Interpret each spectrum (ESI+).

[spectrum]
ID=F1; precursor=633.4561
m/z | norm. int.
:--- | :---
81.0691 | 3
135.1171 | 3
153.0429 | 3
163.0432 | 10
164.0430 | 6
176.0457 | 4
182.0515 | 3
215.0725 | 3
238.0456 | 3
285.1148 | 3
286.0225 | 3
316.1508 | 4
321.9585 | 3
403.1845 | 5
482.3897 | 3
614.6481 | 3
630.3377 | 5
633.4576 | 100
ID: Low-mass fragments fit 135.1171 C10H15+, 81.0691 C6H9+. Retention 563 s.

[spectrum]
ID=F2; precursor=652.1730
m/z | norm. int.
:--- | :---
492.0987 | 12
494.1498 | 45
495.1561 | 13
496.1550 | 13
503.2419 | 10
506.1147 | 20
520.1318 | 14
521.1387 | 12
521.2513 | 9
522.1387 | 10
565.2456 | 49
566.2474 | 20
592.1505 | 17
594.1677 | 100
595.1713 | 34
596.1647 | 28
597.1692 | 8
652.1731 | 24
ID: Precursor loses C2H4O2 to 592.1505, C5H8O4 to 520.1318, C6H10O4 to 506.1147. Retention 615 s.

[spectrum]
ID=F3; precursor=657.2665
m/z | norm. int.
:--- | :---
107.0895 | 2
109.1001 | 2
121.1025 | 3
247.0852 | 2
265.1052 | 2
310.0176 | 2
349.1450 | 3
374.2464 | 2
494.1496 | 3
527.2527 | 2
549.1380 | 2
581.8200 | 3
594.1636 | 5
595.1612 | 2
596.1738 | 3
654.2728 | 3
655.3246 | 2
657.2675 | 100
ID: Best ion formula, uncertain: C37H38N4NaO6+. This ion alone may not settle the call. Retention 620 s.

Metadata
Source: Citrus sinensis
Instrument: maXis 4G
Preparation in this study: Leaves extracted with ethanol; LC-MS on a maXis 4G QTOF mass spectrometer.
Material: leaf
Extract: ethanol
Method: maXis 4G LC-MS
Project: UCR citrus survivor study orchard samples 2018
